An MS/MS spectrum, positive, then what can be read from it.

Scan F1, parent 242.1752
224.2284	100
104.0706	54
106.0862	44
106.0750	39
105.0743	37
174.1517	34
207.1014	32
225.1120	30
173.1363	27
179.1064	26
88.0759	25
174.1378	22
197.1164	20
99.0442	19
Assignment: Tentative composition C13H24NO3+. Observed at 5.0 min.

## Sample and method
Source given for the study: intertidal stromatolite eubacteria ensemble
Acquired on: Q Exactive
Run details: method: C18 reverse phase, positive ESI, Q Exactive; setting: stromatolite barrage pool; site: S8; material: pool water (dissolved organic matter); extract: methanol (100%)
Project: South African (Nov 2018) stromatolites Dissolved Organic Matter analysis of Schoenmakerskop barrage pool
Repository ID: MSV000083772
